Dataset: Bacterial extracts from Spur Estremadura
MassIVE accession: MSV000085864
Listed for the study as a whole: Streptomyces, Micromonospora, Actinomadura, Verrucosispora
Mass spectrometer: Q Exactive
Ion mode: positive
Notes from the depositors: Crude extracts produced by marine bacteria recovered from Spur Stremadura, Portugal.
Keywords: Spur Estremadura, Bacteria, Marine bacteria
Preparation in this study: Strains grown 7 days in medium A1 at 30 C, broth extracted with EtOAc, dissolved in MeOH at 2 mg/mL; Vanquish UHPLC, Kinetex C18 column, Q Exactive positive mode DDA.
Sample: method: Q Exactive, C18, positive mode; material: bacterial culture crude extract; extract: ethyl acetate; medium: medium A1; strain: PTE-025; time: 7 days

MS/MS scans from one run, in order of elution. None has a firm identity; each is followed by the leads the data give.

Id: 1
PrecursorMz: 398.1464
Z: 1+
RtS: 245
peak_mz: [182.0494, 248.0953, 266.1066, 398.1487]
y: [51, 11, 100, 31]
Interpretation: [M+H]+ of C16H23N5O5S, probably 2-Methylthioribosyl-trans-zeatin, CSc1nc(NCC=C(C)CO)c2ncn(C3OC(CO)C(O)C3O)c2n1.
Candidates for C16H23N5O5S [M+H]+, with the chance of each: 0.71 2-Methylthioribosyl-trans-zeatin, CSc1nc(NCC=C(C)CO)c2ncn(C3OC(CO)C(O)C3O)c2n1; 0.29 not listed

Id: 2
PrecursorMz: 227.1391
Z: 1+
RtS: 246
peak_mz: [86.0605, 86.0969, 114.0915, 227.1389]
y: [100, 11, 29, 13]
assignment: ["C4H8NO+", "C5H12N+", "C6H12NO+", "precursor"]
Interpretation: The ion is C11H19N2O3+. Class: Carboxylic acids and derivatives. This scan alone may not settle the call.

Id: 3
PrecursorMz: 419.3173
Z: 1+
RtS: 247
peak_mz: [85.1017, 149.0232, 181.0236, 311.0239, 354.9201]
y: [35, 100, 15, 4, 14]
assignment: ["C6H13+", "C8H5O3+", null, null, null]
Interpretation: Tentatively Diisononyl phthalate, CC(C)CCCCCCOC(=O)c1ccccc1C(=O)OCCCCCCC(C)C or a related isomer (C26H42O4, [M+H]+). This scan alone may not settle the call.
Candidates for C26H42O4 [M+H]+, with the chance of each: 0.63 Diisononyl phthalate, CC(C)CCCCCCOC(=O)c1ccccc1C(=O)OCCCCCCC(C)C; 0.06 Bis(3,5,5-trimethylhexyl) phthalate, CC(CCOC(=O)c1ccccc1C(=O)OCCC(C)CC(C)(C)C)CC(C)(C)C; 0.31 not listed

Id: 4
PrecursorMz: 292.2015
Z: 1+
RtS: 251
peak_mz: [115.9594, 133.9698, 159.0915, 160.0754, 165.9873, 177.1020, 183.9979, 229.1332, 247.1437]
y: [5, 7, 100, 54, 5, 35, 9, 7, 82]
assignment: [null, null, "C10H11N2+", "C10H10NO+", null, "C10H13N2O+", null, "C14H17N2O+", "C14H19N2O2+"]
Interpretation: Tentative composition C16H26N3O2+.

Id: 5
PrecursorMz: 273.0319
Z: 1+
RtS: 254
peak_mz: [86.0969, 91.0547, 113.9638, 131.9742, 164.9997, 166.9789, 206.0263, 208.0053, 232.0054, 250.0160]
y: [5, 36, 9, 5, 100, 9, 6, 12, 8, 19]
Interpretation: Likely iron adduct ion: FeC12H13N2O2+.

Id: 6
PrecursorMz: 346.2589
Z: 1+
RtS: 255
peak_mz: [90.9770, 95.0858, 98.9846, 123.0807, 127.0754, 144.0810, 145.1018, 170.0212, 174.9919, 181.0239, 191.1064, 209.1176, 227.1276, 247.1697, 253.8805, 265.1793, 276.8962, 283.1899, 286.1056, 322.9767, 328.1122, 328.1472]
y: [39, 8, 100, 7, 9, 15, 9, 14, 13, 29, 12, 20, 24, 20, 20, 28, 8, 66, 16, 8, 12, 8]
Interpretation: By mass alone: 145.1018 C11H13+, 144.0810 C10H10N+, 95.0858 C7H11+.

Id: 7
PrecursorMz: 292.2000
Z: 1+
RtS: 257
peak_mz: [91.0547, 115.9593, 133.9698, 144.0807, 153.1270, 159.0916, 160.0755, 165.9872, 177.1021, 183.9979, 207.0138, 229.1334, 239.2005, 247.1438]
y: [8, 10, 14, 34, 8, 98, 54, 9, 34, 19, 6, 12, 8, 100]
assignment: ["C7H7+", null, null, "C10H10N+", "C10H17O+", "C10H11N2+", "C10H10NO+", null, "C10H13N2O+", null, null, "C14H17N2O+", null, "C14H19N2O2+"]
Interpretation: Tentative composition C16H26N3O2+.

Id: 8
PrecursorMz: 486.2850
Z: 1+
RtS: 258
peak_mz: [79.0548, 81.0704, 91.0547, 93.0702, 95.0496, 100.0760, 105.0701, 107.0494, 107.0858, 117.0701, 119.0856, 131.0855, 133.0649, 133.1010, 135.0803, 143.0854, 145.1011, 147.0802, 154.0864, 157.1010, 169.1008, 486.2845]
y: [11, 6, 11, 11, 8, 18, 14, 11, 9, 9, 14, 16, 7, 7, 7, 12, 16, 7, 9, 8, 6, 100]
assignment: ["C6H7+", "C6H9+", "C7H7+", "C7H9+", "C6H7O+", "C5H10NO+", "C8H9+", "C7H7O+", "C8H11+", "C9H9+", "C9H11+", "C10H11+", "C9H9O+", "C10H13+", "C9H11O+", "C11H11+", "C11H13+", "C10H11O+", "C8H12NO2+", "C12H13+", "C13H13+", "precursor"]
Interpretation: C28H40NO6+; most likely C28H39NO6 as [M+H]+. No structure assigned.

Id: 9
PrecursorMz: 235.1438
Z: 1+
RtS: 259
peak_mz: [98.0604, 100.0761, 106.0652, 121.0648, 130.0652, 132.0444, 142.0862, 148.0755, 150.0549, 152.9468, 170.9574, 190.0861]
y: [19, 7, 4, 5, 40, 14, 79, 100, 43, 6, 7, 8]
assignment: ["C5H8NO+", "C5H10NO+", "C7H8N+", "C8H9O+", "C9H8N+", "C8H6NO+", "C7H12NO2+", "C9H10NO+", "C8H8NO2+", null, null, "C11H12NO2+"]
Interpretation: C13H19N2O2+; most likely C13H18N2O2 as [M+H]+. No structure assigned.

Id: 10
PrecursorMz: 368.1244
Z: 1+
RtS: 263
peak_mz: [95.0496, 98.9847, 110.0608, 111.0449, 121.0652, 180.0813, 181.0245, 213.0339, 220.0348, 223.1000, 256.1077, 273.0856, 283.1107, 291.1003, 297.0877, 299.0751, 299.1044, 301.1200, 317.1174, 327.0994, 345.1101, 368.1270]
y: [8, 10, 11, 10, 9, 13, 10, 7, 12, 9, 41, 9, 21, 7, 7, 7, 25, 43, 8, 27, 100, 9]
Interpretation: By mass alone: 121.0652 C8H9O+, 111.0449 C6H7O2+, 110.0608 C6H8NO+, 95.0496 C6H7O+.

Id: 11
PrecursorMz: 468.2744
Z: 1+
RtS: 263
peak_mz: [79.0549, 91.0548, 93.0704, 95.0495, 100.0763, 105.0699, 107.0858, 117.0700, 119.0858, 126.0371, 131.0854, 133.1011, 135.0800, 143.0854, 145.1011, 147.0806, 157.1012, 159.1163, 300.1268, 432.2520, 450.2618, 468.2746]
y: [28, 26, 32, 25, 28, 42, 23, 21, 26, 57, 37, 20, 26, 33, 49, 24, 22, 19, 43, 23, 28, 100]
assignment: ["C6H7+", "C7H7+", "C7H9+", "C6H7O+", "C5H10NO+", "C8H9+", "C8H11+", "C9H9+", "C9H11+", null, "C10H11+", "C10H13+", "C9H11O+", "C11H11+", "C11H13+", "C10H11O+", "C12H13+", "C12H15+", null, "C28H34NO3+", "C28H36NO4+", "precursor"]
Interpretation: The ion is C28H38NO5+.
Candidates for C28H39NO6 [M+H-H2O]+, with the chance of each: 0.10 Dracolactam B, CC1=CC=CC2OC(CC2O)C(O)C(O)C(C)C=CC=CC=CC(=O)NC(C)CC(O)C=CC=C1; 0.90 not listed

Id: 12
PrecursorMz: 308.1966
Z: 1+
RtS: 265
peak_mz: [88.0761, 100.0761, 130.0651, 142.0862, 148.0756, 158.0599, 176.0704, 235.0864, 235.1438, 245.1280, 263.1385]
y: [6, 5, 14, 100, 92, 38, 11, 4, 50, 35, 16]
assignment: ["C4H10NO+", "C5H10NO+", "C9H8N+", "C7H12NO2+", "C9H10NO+", "C10H8NO+", "C10H10NO2+", null, "C13H19N2O2+", "C14H17N2O2+", "C14H19N2O3+"]
Interpretation: Tentative composition C16H26N3O3+.

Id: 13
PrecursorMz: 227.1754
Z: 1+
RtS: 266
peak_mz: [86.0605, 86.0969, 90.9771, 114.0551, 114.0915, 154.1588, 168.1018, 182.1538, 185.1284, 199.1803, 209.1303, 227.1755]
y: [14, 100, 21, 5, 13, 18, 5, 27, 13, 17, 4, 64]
assignment: ["C4H8NO+", "C5H12N+", null, "C5H8NO2+", "C6H12NO+", "C10H20N+", "C9H14NO2+", "C11H20NO+", "C9H17N2O2+", "C11H23N2O+", null, "precursor"]
Interpretation: C12H23N2O2+; most likely C12H22N2O2 as [M+H]+. No structure assigned.
Candidates for C12H22N2O2 [M+H]+, with the chance of each: 0.44 Cyclo(L-leucyl-leucyl), CC(C)CC1NC(=O)C(CC(C)C)NC1=O; 0.10 Cyclo-(Leu-Ile), CCC(C)C1N=C(O)C(CC(C)C)N=C1O; 0.06 cyclo(L-isoleucyl-isoleucyl), CCC(C)C1NC(=O)C(C(C)CC)NC1=O; 0.40 not listed

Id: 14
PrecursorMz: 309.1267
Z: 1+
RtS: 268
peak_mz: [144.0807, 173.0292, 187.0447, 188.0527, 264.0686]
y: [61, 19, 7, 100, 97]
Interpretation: Losses from the precursor: C2H7N to 264.0686. Formula candidates: C15H21N2O3S+ (score 0.80, explains 92%). The first would be C15H20N2O3S as [M+H]+. Under C15H21N2O3S+: fragments: 264.0686 C13H14NO3S+, 188.0527 C11H10NS+, 144.0807 C10H10N+.

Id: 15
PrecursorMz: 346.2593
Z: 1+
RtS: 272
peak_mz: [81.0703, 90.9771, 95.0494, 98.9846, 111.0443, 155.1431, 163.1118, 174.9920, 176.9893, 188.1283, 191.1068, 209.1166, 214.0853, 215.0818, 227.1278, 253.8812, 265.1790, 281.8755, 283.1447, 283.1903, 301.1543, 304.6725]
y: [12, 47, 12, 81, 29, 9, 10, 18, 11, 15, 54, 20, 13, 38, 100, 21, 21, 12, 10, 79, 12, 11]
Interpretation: Tentative composition C18H36NO5+. This spectrum alone may not be enough to confirm it. Much of the strong signal is not assigned to this ion.
